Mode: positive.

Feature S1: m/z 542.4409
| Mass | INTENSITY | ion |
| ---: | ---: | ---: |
| 175.086 | 52 |  |
| 176.091 | 81 | C7H14NO4+ |
| 177.100 | 54 |  |
| 186.077 | 64 |  |
| 187.114 | 48 |  |
| 221.093 | 49 |  |
| 227.189 | 52 |  |
| 311.165 | 49 |  |
| 321.209 | 49 |  |
| 323.237 | 53 |  |
| 339.282 | 223 |  |
| 366.365 | 60 |  |
| 384.391 | 71 |  |
| 385.390 | 53 |  |
| 419.174 | 62 |  |
| 454.345 | 48 |  |
| 476.420 | 69 |  |
| 478.432 | 80 |  |
| 506.417 | 177 | C31H56NO4+ (loss of 2 H2O) |
| 507.428 | 193 | C31H57NO4+• |
| 508.413 | 47 |  |
| 524.429 | 999 | C31H58NO5+ (loss of H2O) |
| 525.433 | 559 |  |
| 525.495 | 60 |  |
| 526.387 | 55 |  |
| 526.442 | 77 |  |
| 539.315 | 48 |  |
| 542.443 | 829 | precursor |
Best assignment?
Ion formula probably C31H60NO6+. Observed at 563 s.

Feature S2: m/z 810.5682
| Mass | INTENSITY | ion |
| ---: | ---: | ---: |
| 319.232 | 16 |  |
| 339.295 | 23 |  |
| 348.283 | 65 |  |
| 384.166 | 85 | C18H26NO8+ |
| 413.262 | 46 |  |
| 414.266 | 19 |  |
| 420.346 | 25 |  |
| 437.245 | 15 |  |
| 440.156 | 23 |  |
| 463.262 | 17 |  |
| 638.376 | 17 |  |
| 640.400 | 39 |  |
| 641.417 | 27 |  |
| 645.466 | 15 |  |
| 666.419 | 999 | C34H61NNaO10+ |
| 666.576 | 17 |  |
| 667.421 | 303 |  |
| 668.415 | 47 |  |
| 668.461 | 18 |  |
| 669.430 | 21 |  |
| 778.543 | 62 | C42H77NNaO10+ (loss of CH4O) |
| 779.559 | 17 |  |
| 792.562 | 84 | C43H79NNaO10+ (loss of H2O) |
| 793.554 | 27 |  |
| 794.561 | 23 |  |
| 807.517 | 16 |  |
| 808.543 | 21 |  |
| 810.568 | 126 | precursor |
What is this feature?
Ion formula probably C43H81NNaO11+. This ion alone may not settle the call. Observed at 561 s.

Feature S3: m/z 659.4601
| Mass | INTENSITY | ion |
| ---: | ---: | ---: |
| 195.097 | 47 | C6H15N2O5+ |
| 224.147 | 51 |  |
| 239.105 | 44 | C14H16NaO2+ |
| 241.156 | 52 | C15H22NaO+ |
| 252.119 | 53 | C11H19NNaO4+ |
| 273.152 | 48 | C20H19N+• |
| 329.069 | 44 |  |
| 333.145 | 53 |  |
| 333.234 | 47 |  |
| 353.205 | 109 | C16H30N2NaO5+ |
| 381.282 | 152 |  |
| 417.276 | 113 | C24H37N2O4+ |
| 443.329 | 49 |  |
| 445.267 | 56 | C23H38N2NaO5+ |
| 465.331 | 115 |  |
| 487.308 | 95 |  |
| 529.313 | 42 | C29H46NaO7+ |
| 547.337 | 180 | C28H48N2NaO7+ |
| 548.334 | 77 |  |
| 577.449 | 135 | C35H61O6+ (loss of CH3N2NaO) |
| 579.469 | 43 |  |
| 599.439 | 270 | C34H60N2NaO5+ (loss of C2H4O2) |
| 600.437 | 113 | C35H61NaO6+• |
| 601.436 | 57 | C36H59NO6+• |
| 656.448 | 47 |  |
| 657.441 | 67 |  |
| 657.502 | 60 |  |
| 659.458 | 999 | precursor |
What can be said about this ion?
C36H64N2NaO7+; most likely C36H64N2O7 as [M+Na]+. No structure assigned. Likely class: Carboxylic acids and derivatives. This scan alone may not settle the call. Observed at 571 s.

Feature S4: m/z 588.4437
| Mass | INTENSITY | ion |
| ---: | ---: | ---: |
| 191.133 | 67 |  |
| 193.050 | 358 | C10H9O4+ |
| 195.066 | 103 | C10H11O4+ |
| 195.138 | 90 | C12H19O2+ |
| 199.147 | 63 | C15H19+ |
| 210.065 | 61 |  |
| 211.061 | 429 |  |
| 213.077 | 999 | C10H13O5+ |
| 214.081 | 138 |  |
| 235.064 | 67 |  |
| 249.112 | 91 | C14H17O4+ |
| 251.135 | 61 |  |
| 253.068 | 84 |  |
| 269.138 | 178 | C14H21O5+ |
| 277.221 | 84 |  |
| 281.135 | 89 |  |
| 285.135 | 250 |  |
| 335.214 | 111 |  |
| 341.294 | 60 |  |
| 479.258 | 192 |  |
| 531.359 | 59 |  |
| 531.375 | 63 |  |
| 546.378 | 118 |  |
| 569.480 | 67 |  |
| 585.443 | 64 |  |
| 586.344 | 72 |  |
| 586.582 | 66 |  |
| 588.442 | 98 | precursor |
Identity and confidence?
Ion formula probably C32H62NO8+. This ion alone may not settle the call. Observed at 575 s.

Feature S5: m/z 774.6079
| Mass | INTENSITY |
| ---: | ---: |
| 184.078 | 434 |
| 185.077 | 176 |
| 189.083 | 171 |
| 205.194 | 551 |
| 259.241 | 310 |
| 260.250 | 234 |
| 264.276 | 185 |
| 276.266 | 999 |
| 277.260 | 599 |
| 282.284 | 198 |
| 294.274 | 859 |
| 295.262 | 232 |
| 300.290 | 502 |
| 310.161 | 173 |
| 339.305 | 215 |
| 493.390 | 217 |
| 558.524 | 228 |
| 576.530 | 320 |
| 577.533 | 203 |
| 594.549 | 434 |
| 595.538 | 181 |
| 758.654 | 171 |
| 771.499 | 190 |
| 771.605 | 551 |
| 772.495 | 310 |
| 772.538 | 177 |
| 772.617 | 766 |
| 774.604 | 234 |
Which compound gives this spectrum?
Ion formula probably C43H84NO10+. Observed at 569 s.

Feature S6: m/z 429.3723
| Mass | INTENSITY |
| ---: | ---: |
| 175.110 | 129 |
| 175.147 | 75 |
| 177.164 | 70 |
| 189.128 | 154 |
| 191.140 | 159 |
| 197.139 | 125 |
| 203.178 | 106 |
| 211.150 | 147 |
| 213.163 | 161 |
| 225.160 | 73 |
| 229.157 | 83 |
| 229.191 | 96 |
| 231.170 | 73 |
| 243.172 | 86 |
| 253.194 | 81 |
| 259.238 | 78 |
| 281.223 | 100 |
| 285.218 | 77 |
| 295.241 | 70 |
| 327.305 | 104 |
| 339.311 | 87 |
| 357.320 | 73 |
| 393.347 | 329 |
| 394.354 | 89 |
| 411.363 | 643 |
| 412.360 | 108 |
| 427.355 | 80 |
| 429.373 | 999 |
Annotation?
Composition C29H49O2+; not identified further. Observed at 566 s.

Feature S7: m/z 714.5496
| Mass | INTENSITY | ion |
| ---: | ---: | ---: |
| 229.123 | 31 |  |
| 233.225 | 56 | C17H29+ |
| 237.216 | 33 |  |
| 250.250 | 63 |  |
| 262.253 | 999 | C18H32N+ |
| 263.257 | 90 |  |
| 264.258 | 45 |  |
| 272.261 | 58 |  |
| 280.265 | 37 |  |
| 281.268 | 29 |  |
| 311.186 | 36 |  |
| 333.213 | 37 |  |
| 339.289 | 47 | C21H39O3+ |
| 351.152 | 30 |  |
| 441.265 | 34 |  |
| 483.396 | 34 |  |
| 498.358 | 37 |  |
| 504.479 | 42 | C33H62NO2+ |
| 516.476 | 95 | C34H62NO2+ |
| 517.483 | 47 |  |
| 518.493 | 112 | C34H64NO2+ |
| 520.498 | 40 |  |
| 534.491 | 144 |  |
| 575.515 | 77 |  |
| 575.649 | 29 |  |
| 658.439 | 29 |  |
| 681.025 | 29 |  |
| 712.479 | 39 |  |
Annotation?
C40H76NO9+; most likely C40H75NO9 as [M+H]+. No structure assigned. Likely class: Sphingolipids. Observed at 569 s.

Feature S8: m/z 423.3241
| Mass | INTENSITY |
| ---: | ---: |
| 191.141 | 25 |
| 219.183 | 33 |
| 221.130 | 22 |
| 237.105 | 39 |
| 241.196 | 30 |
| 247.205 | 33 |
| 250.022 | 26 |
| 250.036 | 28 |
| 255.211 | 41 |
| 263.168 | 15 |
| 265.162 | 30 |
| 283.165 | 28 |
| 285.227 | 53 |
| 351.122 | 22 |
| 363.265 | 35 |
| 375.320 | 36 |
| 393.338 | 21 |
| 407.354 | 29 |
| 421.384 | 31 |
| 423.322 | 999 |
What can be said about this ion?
Ion formula probably C27H44NaO2+. This ion alone may not settle the call. Observed at 566 s.

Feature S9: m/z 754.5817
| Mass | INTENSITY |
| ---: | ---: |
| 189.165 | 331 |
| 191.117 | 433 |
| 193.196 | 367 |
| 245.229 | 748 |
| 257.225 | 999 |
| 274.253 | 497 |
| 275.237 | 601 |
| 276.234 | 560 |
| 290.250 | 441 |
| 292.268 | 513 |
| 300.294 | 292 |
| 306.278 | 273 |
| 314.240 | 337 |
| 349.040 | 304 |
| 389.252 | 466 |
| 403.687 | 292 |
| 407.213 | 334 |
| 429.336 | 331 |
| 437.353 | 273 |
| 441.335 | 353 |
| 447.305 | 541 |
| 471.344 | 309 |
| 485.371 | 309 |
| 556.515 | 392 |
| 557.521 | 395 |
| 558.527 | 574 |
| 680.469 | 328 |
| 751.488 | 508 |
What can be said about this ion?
Ion formula probably C43H80NO9+. This scan alone may not settle the call. Observed at 566 s.

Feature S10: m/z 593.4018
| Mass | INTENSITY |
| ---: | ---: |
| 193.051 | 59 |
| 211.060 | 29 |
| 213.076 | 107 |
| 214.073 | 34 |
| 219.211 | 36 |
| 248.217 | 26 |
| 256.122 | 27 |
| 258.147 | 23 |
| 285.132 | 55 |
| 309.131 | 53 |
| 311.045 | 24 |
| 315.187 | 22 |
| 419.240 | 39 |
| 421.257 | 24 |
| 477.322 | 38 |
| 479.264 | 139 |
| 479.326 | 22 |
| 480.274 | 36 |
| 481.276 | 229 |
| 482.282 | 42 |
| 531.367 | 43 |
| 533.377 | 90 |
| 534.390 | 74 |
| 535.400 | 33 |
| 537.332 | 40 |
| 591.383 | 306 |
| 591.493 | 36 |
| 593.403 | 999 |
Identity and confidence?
C32H58NaO8+; most likely C32H58O8 as [M+Na]+. No structure assigned. Observed at 576 s.

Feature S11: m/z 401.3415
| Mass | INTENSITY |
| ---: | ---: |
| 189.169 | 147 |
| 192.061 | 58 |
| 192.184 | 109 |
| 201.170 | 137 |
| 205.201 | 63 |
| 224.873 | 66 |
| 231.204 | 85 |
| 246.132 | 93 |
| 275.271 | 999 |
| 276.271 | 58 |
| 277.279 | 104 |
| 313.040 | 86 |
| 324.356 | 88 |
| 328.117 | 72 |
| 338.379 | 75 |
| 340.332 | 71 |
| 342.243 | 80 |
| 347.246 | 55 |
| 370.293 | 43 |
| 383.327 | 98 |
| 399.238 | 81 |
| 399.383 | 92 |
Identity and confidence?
Ion formula probably C27H45O2+. This scan alone may not settle the call. Observed at 564 s.

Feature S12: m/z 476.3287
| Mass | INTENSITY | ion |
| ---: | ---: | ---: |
| 202.128 | 14 |  |
| 205.092 | 18 |  |
| 205.203 | 14 |  |
| 221.117 | 17 |  |
| 233.101 | 13 |  |
| 235.053 | 150 |  |
| 236.056 | 31 |  |
| 253.161 | 20 |  |
| 258.107 | 20 |  |
| 259.105 | 18 |  |
| 259.125 | 16 |  |
| 270.229 | 15 |  |
| 291.113 | 557 | C16H20O3P+ |
| 291.161 | 28 |  |
| 292.118 | 95 |  |
| 293.118 | 17 |  |
| 307.243 | 13 |  |
| 309.122 | 15 |  |
| 347.177 | 999 | C20H28O3P+ |
| 347.374 | 15 |  |
| 348.177 | 187 |  |
| 349.183 | 36 |  |
| 359.255 | 17 |  |
| 365.184 | 21 |  |
| 366.188 | 15 |  |
| 403.244 | 92 |  |
| 404.244 | 20 |  |
| 443.389 | 21 |  |
Best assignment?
[M+NH4]+ of C28H43O3P; best candidate, uncertain: bis(2,4-ditert-butylphenyl) hydrogen phosphite, CC(C)(C)c1ccc(OP(O)Oc2ccc(C(C)(C)C)cc2C(C)(C)C)c(C(C)(C)C)c1. Likely class: Benzene and substituted derivatives. This scan alone may not settle the call. Observed at 565 s.
Possible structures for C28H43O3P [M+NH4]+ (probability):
bis(2,4-ditert-butylphenyl) hydrogen phosphite, CC(C)(C)c1ccc(OP(O)Oc2ccc(C(C)(C)C)cc2C(C)(C)C)c(C(C)(C)C)c1 (0.53)
other (0.47)

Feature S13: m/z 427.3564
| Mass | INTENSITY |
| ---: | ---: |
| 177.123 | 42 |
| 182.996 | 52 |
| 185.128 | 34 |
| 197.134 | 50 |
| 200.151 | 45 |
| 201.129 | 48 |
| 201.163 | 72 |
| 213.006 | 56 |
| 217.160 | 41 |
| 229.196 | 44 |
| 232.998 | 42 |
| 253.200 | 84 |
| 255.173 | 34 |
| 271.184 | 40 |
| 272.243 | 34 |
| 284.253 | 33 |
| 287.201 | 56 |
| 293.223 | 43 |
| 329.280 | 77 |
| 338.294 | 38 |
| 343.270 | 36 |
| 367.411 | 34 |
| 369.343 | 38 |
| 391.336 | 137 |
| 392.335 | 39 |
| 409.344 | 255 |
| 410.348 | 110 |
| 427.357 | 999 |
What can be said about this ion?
Composition C29H47O2+; not identified further. Observed at 559 s.

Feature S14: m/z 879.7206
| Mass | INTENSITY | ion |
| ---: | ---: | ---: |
| 195.103 | 23 |  |
| 261.224 | 22 |  |
| 272.113 | 15 |  |
| 281.131 | 15 |  |
| 307.195 | 15 |  |
| 333.071 | 13 |  |
| 423.348 | 13 |  |
| 429.370 | 47 | C27H50NaO2+ |
| 430.371 | 39 |  |
| 437.190 | 13 |  |
| 447.229 | 14 |  |
| 451.276 | 13 |  |
| 451.354 | 999 | C29H48NaO2+ |
| 451.525 | 15 |  |
| 452.358 | 332 |  |
| 453.358 | 69 |  |
| 459.246 | 14 |  |
| 469.364 | 397 | C29H50NaO3+ |
| 470.374 | 77 |  |
| 471.370 | 44 |  |
| 513.405 | 14 |  |
| 592.254 | 15 |  |
| 593.338 | 17 |  |
| 616.364 | 13 |  |
| 745.437 | 15 |  |
| 746.467 | 13 |  |
| 796.582 | 16 |  |
| 863.724 | 14 |  |
What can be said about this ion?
Ion formula probably C58H96NaO4+. Likely class: Steroids and steroid derivatives. Observed at 568 s.

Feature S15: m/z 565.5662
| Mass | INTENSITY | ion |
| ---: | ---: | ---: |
| 233.116 | 35 |  |
| 243.215 | 19 |  |
| 268.193 | 17 |  |
| 271.168 | 19 |  |
| 275.098 | 32 |  |
| 280.109 | 26 |  |
| 281.259 | 29 |  |
| 281.301 | 131 |  |
| 282.279 | 984 | C18H36NO+ |
| 283.280 | 196 |  |
| 285.285 | 26 |  |
| 297.237 | 21 |  |
| 299.307 | 200 |  |
| 300.313 | 21 |  |
| 309.084 | 22 |  |
| 309.327 | 169 | C20H41N2+ |
| 310.309 | 999 | C20H40NO+ |
| 311.317 | 197 |  |
| 327.337 | 120 | C20H43N2O+ |
| 328.337 | 60 |  |
| 388.990 | 17 |  |
| 396.248 | 27 |  |
| 410.320 | 23 |  |
| 426.348 | 28 |  |
| 446.317 | 18 |  |
| 453.317 | 18 |  |
| 471.135 | 19 |  |
| 563.388 | 24 |  |
What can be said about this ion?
[M+H]+ of C36H72N2O2; probably N-[2-(hexadecanoylamino)ethyl]octadecanamide, CCCCCCCCCCCCCCCCCC(=O)NCCNC(=O)CCCCCCCCCCCCCCC or a near isomer. Observed at 571 s.
Possible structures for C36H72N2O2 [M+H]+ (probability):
N-[2-(hexadecanoylamino)ethyl]octadecanamide, CCCCCCCCCCCCCCCCCC(=O)NCCNC(=O)CCCCCCCCCCCCCCC (0.72)
other (0.28)

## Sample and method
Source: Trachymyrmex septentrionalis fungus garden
Mass spectrometer: maXis
Study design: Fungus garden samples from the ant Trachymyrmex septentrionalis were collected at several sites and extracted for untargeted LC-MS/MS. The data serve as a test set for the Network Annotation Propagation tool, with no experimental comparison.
Material: fungus garden
Extract: dichloromethane/methanol
Method: C18 reversed phase, ESI, maXis Q-TOF
Study: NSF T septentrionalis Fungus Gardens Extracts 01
